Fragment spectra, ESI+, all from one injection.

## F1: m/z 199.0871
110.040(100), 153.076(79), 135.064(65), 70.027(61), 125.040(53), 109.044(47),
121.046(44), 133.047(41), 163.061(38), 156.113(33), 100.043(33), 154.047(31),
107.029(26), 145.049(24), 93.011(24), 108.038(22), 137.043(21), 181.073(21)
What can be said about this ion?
No confident match or formula. Retention 0.5 min.

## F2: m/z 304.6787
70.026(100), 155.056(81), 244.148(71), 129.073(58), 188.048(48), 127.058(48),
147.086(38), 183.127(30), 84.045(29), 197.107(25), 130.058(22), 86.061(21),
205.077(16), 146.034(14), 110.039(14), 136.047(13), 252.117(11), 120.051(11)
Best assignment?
Fragments with one fitting formula: 86.061 C4H8NO+. Retention 1.8 min.

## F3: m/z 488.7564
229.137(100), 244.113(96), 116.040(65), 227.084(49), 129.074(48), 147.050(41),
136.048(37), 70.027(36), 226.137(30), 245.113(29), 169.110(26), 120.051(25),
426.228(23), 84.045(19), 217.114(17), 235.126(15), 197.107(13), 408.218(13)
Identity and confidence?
Fragments with one fitting formula: 84.045 C4H6NO+. Commonly read as 84.045 (glutamate or glutamine fragment), though other structures fit. Retention 2.9 min.

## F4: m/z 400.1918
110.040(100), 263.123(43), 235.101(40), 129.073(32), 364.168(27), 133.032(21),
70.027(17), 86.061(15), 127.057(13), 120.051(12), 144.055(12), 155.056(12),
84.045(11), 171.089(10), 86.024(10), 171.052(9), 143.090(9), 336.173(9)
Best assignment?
Fragments with one fitting formula: 86.024 C3H4NO2+, 84.045 C4H6NO+. Retention 1.2 min.

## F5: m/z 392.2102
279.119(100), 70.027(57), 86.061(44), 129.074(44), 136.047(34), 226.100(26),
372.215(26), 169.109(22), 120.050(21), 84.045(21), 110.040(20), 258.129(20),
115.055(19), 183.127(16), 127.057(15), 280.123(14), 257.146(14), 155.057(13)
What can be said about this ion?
Fragments with one fitting formula: 84.045 C4H6NO+. Commonly read as 84.045 (glutamate or glutamine fragment), though other structures fit. Retention 2.5 min.

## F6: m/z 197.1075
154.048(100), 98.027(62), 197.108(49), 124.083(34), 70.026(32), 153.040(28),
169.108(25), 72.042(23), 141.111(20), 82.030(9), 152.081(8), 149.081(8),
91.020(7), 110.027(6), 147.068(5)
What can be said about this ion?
No annotation. Retention 7.1 min.

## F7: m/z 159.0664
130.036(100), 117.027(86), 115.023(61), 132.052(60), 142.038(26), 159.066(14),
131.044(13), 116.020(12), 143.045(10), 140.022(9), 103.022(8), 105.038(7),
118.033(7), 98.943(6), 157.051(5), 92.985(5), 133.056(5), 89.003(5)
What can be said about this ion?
Fragments with one fitting formula: 157.051 C8H5N4+. Retention 0.9 min.

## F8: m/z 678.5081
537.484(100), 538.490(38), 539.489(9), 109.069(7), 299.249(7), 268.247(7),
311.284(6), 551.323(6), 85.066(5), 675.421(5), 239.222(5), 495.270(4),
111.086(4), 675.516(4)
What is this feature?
Best ion formula, uncertain: C36H73NO8P+. Another ion of the same compound would help confirm this. Retention 7.8 min.

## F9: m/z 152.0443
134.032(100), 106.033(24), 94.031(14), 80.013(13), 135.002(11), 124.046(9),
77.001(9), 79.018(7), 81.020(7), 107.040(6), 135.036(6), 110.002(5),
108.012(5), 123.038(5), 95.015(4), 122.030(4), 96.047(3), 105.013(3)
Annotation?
Fragments with one fitting formula: 80.013 C4H2NO+, 79.018 C5H3O+. Retention 0.3 min.

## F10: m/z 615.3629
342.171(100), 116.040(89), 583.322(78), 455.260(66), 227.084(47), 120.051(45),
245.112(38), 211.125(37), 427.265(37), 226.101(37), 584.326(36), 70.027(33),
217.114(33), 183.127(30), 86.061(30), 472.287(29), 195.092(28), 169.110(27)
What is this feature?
No confident match or formula. Retention 3.7 min.

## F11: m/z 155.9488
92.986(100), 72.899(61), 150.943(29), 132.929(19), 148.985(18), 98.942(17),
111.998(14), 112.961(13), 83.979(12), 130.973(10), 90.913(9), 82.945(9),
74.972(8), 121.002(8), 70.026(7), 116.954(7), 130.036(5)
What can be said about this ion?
Likely inorganic or metal-containing ion. Estimated probability 0.80. Retention 10.0 min.

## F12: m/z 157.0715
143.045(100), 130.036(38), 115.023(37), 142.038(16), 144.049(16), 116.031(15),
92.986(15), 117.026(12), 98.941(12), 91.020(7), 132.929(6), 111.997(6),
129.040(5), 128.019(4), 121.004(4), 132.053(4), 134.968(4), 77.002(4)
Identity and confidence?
Neutral losses: C3H6 to 115.023. Retention 2.2 min.

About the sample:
Organism listed for the study: Skin microbe isolates
MS platform: impact HD
Preparation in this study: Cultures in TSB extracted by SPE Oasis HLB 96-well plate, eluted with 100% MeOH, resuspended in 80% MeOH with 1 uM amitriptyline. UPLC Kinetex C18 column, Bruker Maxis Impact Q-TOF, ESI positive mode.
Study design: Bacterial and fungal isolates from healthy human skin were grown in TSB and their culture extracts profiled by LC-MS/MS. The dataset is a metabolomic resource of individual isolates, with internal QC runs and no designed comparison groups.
Setting: human skin isolate
Extract: SPE HLB, 100% MeOH elution
Material: culture extract of skin isolate
Medium: TSB
Project: Human Skin Microbiome Isolates
Repository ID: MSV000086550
